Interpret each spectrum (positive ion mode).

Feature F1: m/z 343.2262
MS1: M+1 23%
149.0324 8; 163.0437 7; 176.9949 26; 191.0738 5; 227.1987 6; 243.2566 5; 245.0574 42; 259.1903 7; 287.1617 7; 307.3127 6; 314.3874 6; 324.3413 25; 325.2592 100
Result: Ion formula probably C22H31O3+. A better scan would help confirm this. Much of the strong signal is not assigned to this ion. Retention 84.3 min. CE 35.

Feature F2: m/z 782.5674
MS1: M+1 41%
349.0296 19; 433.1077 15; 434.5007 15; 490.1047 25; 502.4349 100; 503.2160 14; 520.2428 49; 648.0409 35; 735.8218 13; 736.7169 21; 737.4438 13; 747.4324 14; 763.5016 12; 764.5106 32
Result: Ion formula probably C44H81NO8P+. A better scan would help confirm this. Much of the strong signal is not assigned to this ion. Retention 84.3 min. CE 35.

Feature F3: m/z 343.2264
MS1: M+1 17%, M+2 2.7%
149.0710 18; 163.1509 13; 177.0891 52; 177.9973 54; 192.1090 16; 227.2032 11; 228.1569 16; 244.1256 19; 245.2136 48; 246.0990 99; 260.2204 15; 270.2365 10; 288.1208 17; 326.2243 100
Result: Ion formula probably C22H31O3+. A better scan would help confirm this. Much of the strong signal is not assigned to this ion. Retention 84.4 min. CE 35.

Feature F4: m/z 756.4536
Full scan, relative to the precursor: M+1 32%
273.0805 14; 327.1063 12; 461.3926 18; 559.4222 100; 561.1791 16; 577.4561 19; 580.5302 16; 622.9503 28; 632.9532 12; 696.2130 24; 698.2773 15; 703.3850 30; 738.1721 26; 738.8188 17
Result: Ranked ion formulas (unconfirmed): C39H66NO13+ 0.14. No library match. Retention 84.5 min. CE 35.

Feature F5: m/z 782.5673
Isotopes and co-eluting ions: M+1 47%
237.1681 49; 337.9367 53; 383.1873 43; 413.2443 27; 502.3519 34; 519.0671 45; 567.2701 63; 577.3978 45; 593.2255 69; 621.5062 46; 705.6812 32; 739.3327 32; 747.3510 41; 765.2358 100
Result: Ion formula C44H81NO8P+; adduct and structure open. A better scan would help confirm this. Much of the strong signal is not assigned to this ion. Retention 84.5 min. CE 35.

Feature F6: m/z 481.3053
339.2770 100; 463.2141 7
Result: Ranked ion formulas (unconfirmed): C29H41N2O4+ 0.31. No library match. Retention 84.3 min. CE 35.

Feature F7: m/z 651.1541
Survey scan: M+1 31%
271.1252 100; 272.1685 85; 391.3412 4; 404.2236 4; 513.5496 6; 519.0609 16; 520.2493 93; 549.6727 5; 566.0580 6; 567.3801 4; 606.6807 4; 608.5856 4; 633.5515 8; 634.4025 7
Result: Ion formula C29H31O17+; adduct and structure open. A better scan would help confirm this. Much of the strong signal is not assigned to this ion. Retention 84.8 min. CE 35.

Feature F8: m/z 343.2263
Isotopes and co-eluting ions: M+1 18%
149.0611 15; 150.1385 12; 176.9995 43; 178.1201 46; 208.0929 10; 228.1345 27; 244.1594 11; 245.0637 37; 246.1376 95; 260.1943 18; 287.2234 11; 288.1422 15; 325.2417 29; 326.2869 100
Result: Ion formula probably C22H31O3+. A better scan would help confirm this. Much of the strong signal is not assigned to this ion. Retention 84.4 min. CE 35.

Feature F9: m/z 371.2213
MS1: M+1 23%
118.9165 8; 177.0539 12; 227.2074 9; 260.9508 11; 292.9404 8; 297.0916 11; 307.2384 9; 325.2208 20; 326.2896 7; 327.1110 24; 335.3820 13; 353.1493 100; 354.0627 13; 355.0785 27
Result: Ion formula probably C23H31O4+. Much of the strong signal is not assigned to this ion. Retention 84.6 min. CE 35.

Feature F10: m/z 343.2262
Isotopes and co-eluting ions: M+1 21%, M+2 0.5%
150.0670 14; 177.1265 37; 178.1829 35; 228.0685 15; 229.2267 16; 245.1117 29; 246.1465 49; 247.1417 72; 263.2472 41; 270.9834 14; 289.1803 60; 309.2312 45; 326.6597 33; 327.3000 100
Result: Fragment formulas: 289.1803 C18H25O3+, 177.1265 C12H17O+. Ion formula probably C22H31O3+. Much of the strong signal is not assigned to this ion. Retention 84.6 min. CE 35.

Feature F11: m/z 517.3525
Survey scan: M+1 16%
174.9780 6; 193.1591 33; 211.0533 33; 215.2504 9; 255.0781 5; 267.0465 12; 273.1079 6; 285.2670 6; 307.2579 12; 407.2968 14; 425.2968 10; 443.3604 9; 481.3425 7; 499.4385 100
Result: Ion formula probably C31H49O6+. Much of the strong signal is not assigned to this ion. Retention 84.5 min. CE 35.

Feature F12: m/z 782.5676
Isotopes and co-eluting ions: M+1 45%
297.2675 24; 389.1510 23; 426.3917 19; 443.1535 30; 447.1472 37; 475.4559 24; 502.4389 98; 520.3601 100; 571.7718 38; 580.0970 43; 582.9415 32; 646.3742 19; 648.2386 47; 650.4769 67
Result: Ion formula probably C44H81NO8P+. A better scan would help confirm this. Much of the strong signal is not assigned to this ion. Retention 84.3 min. CE 35.

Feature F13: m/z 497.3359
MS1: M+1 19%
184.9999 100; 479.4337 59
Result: Ion formula probably C23H50N2O7P+. This ion alone may not settle the call. Confidence 0.51. Retention 84.7 min. CE 35.

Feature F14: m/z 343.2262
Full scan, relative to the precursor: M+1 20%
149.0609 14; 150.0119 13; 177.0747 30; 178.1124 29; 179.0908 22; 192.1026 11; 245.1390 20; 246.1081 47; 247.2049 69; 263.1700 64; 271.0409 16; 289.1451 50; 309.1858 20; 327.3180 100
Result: Ion formula probably C22H31O3+. Much of the strong signal is not assigned to this ion. Retention 84.6 min. CE 35.

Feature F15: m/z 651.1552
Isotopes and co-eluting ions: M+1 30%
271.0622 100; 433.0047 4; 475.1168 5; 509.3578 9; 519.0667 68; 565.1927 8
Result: Ranked ion formulas (unconfirmed): C37H26F3N2O4S+ 0.34. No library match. Retention 84.1 min. CE 35.

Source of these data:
Listed for the study as a whole: Petroselinum crispum, blank sample
MS platform: LTQ-FT (Thermo Fisher Scientific)
Sample metadata: tissue: shoot; organism: Petroselinum crispum; cultivar: Paramount
Title: LC-MS analysis of parsley
